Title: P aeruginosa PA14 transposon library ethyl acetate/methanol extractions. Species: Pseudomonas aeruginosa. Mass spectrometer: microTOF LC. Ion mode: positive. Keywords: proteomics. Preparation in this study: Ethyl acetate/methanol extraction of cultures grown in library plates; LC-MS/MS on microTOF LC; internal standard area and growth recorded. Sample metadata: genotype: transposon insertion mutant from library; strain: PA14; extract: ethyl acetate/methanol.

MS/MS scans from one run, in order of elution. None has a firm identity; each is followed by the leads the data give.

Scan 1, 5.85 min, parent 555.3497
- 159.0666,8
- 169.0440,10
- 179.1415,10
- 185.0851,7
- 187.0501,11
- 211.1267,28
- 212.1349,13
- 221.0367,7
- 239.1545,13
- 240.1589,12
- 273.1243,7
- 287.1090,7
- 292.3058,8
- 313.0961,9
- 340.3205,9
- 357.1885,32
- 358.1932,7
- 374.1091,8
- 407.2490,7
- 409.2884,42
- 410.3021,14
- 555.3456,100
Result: Tentative composition C28H52NaO9+. A better scan would help confirm this.

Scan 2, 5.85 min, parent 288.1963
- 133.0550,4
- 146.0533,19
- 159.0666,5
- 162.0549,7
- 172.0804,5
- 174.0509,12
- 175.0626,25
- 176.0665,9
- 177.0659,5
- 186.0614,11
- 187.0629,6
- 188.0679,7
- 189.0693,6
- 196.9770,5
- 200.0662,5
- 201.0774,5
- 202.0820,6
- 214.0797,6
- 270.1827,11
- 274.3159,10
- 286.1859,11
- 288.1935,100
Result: Tentative composition C18H26NO2+.

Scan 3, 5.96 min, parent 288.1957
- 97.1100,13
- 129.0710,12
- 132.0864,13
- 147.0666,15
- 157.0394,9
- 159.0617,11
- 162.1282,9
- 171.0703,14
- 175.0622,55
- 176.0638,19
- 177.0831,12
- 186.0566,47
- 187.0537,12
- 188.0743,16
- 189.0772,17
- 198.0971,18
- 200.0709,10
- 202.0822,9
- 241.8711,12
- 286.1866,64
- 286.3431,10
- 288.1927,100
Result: Tentative composition C18H26NO2+. A better scan would help confirm this. Some main peaks are unassigned, so the spectrum may be mixed.

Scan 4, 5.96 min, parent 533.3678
- 73.0318,3
- 81.0690,5 [C6H9+]
- 93.0702,8 [C7H9+]
- 97.0648,6 [C6H9O+]
- 97.0998,8 [C7H13+]
- 101.0563,6
- 107.0830,7
- 109.1003,6 [C8H13+]
- 111.0708,3
- 111.1178,8 [C8H15+]
- 125.1112,5
- 135.1177,23 [C10H15+]
- 136.1194,6
- 143.1127,5
- 153.1255,100 [C10H17O+]
- 154.1292,16
- 163.1474,61 [C12H19+]
- 164.1565,4
- 171.1364,59 [C10H19O2+]
- 172.1415,11
- 181.1572,56 [C12H21O+]
- 199.1686,61 [C12H23O2+]
Result: [M+H]+ of C28H52O9; a weak lead is CCCCCCCCCC(CC(=O)OC(CCCCCCC)CC(=O)O)OC1OC(C)C(O)C(O)C1O or something close to it. Likely class: Fatty Acyls.
Ranked candidates for C28H52O9 [M+H]+: CCCCCCCCCC(CC(=O)OC(CCCCCCC)CC(=O)O)OC1OC(C)C(O)C(O)C1O 26% | CCCCCCCCCC(CC(=O)O)OC(=O)CC(CCCCCCC)OC1OC(C)C(O)C(O)C1O 18% | not listed 56%

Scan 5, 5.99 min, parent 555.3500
- 153.1262,9
- 169.0625,8
- 187.0559,9
- 201.0777,8 [C9H13O5+]
- 211.1300,10 [C10H20NaO3+]
- 215.0790,7
- 219.0248,7
- 221.1507,9 [C12H22NaO2+]
- 239.1574,7
- 255.1334,8
- 257.1839,7
- 258.1662,7
- 263.1365,7
- 269.0841,6 [C9H17O9+]
- 357.1849,41 [C16H30NaO7+]
- 391.1780,7
- 409.2885,42 [C22H42NaO5+]
- 410.2897,15
- 411.2986,9 [C20H43O8+]
- 444.2777,9
- 453.2706,7
- 555.3462,100 [C28H52NaO9+ (precursor)]
Result: [M+Na]+ of C28H52O9; a weak lead is CCCCCCCCCC(CC(=O)O)OC(=O)CC(CCCCCCC)OC1OC(C)C(O)C(O)C1O or something close to it. A better scan would help confirm this.
Ranked candidates for C28H52O9 [M+Na]+: CCCCCCCCCC(CC(=O)O)OC(=O)CC(CCCCCCC)OC1OC(C)C(O)C(O)C1O 34% | CCCCCCCCCC(CC(=O)OC(CCCCCCC)CC(=O)O)OC1OC(C)C(O)C(O)C1O 11% | not listed 55%

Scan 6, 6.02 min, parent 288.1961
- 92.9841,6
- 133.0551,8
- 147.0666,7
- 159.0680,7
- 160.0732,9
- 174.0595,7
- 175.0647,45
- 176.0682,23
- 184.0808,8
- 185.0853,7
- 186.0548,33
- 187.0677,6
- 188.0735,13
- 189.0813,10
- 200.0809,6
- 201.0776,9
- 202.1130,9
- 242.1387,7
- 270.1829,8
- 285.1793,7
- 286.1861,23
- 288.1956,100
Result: Tentative composition C18H26NO2+.

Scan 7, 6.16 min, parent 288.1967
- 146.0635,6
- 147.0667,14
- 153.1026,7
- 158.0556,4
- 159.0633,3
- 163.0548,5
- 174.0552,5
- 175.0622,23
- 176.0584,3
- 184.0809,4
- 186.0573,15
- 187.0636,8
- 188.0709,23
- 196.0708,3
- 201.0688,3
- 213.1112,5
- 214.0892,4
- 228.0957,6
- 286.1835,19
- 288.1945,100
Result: The ion is C18H26NO2+.

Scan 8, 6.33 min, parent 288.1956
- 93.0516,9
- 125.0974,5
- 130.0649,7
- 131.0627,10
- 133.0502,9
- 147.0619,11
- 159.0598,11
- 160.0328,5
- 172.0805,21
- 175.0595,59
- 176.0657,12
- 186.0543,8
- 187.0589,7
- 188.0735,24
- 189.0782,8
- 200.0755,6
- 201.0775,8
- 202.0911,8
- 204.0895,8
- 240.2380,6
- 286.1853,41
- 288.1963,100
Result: Tentative composition C18H26NO2+. Some main peaks are unassigned, so the spectrum may be mixed.

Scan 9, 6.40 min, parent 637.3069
- 83.0415,6
- 141.0686,5
- 147.1178,19 [C11H15+]
- 158.9942,4
- 161.1341,7 [C12H17+]
- 163.0111,12
- 175.0121,6
- 181.0233,5
- 227.0447,11 [C10H12O4P+]
- 337.0222,79
- 338.0238,5
- 393.0832,62 [C15H23O8P2+]
- 394.0795,15
- 469.1114,9
- 525.1859,55 [C25H35O8P2+]
- 526.1934,8
- 581.0411,5
- 581.2402,100 [C29H43O8P2+]
- 582.2435,29
- 583.2396,11
- 593.7149,7
- 637.3072,15 [C33H51O8P2+ (precursor)]
Result: Tentative composition C33H51O8P2+.
Ranked candidates for C33H50O8P2 [M+H]+: CC(C)(C)c1ccc(OP2(=O)OCC3(CO2)COP(=O)(Oc2ccc(C(C)(C)C)cc2C(C)(C)C)OC3)c(C(C)(C)C)c1 47% | not listed 53%

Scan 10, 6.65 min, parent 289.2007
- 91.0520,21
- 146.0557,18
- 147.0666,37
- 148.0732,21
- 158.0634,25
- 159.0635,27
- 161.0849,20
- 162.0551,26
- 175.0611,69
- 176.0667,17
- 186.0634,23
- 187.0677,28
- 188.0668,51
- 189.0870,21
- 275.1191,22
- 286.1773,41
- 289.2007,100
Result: Tentative composition C18H26NO2+. What was isolated is the M+1 isotope of that ion.

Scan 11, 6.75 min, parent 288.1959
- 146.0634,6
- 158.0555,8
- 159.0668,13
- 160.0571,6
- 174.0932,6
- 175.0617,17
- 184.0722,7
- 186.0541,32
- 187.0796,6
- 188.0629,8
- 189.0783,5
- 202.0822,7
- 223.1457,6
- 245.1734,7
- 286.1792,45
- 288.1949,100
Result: Tentative composition C18H26NO2+.

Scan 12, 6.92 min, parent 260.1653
- 95.0854,8 [C7H11+]
- 146.0585,12 [C9H8NO+]
- 147.0736,11
- 160.0729,7
- 162.0548,6 [C9H8NO2+]
- 175.0647,32
- 188.0693,9 [C11H10NO2+]
- 189.0166,8
- 189.0816,7
- 198.0966,11
- 260.1643,100 [C16H22NO2+ (precursor)]
Result: Tentatively 2-heptyl-3-hydroxy-4(1H)-Quinolone, CCCCCCCc1nc2ccccc2c(O)c1O (C16H21NO2, [M+H]+). Likely class: Quinolines and derivatives.
Ranked candidates for C16H21NO2 [M+H]+: 2-heptyl-3-hydroxy-4(1H)-Quinolone, CCCCCCCc1nc2ccccc2c(O)c1O 51% | not listed 49%

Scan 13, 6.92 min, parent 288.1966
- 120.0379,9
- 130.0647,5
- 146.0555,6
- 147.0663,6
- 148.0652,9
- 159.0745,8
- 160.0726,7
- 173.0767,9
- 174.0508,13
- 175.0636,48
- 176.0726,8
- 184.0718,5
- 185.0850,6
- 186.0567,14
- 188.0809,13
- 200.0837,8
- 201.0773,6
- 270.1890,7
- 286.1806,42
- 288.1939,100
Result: Tentative composition C18H26NO2+.

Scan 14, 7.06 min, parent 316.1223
- 95.0481,8 [C6H7O+]
- 107.0484,17 [C7H7O+]
- 117.0648,6
- 123.0856,13
- 126.0130,17
- 135.0759,8
- 149.1064,6 [C9H13N2+]
- 154.0158,8 [C6H5ClN3+ (piece *n1nc2ccc(Cl)cc2n1)]
- 156.0169,8
- 158.0552,7
- 163.1091,12
- 172.0720,7
- 196.0744,8 [C13H10NO+]
- 197.0809,13
- 217.0247,13
- 232.0631,7 [C12H11ClN3+]
- 260.0562,100 [C13H11ClN3O+ (piece *c1cc(C)cc(-n2nc3ccc(Cl)cc3n2)c1O)]
- 261.0591,21
- 262.0516,24
- 284.0713,7
- 300.0832,7
- 314.2083,14
Result: Likely Bumetrizole, Cc1cc(-n2nc3ccc(Cl)cc3n2)c(O)c(C(C)(C)C)c1 (C17H18ClN3O, [M+H]+). Likely class: Azoles.
Ranked candidates for C17H18ClN3O [M+H]+: Bumetrizole, Cc1cc(-n2nc3ccc(Cl)cc3n2)c(O)c(C(C)(C)C)c1 83% | not listed 17%

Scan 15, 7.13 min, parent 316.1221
- 91.0534,7 [C7H7+]
- 105.0713,5 [C8H9+]
- 107.0463,10
- 126.0130,8
- 135.0860,7
- 142.0205,5
- 154.0167,22 [C6H5ClN3+]
- 156.0105,5
- 175.0596,4
- 176.1173,4
- 195.1006,6
- 196.0716,5
- 197.0785,6
- 216.0397,6
- 217.0276,5
- 231.0527,4
- 260.0571,100 [C13H11ClN3O+]
- 261.0581,10
- 262.0563,32
- 263.0671,5
- 314.2082,6
- 316.1183,59 [C17H19ClN3O+ (precursor)]
Result: Tentatively Bumetrizole, Cc1cc(-n2nc3ccc(Cl)cc3n2)c(O)c(C(C)(C)C)c1 (C17H18ClN3O, [M+H]+). A better scan would help confirm this.
Ranked candidates for C17H18ClN3O [M+H]+: Bumetrizole, Cc1cc(-n2nc3ccc(Cl)cc3n2)c(O)c(C(C)(C)C)c1 51% | not listed 49%
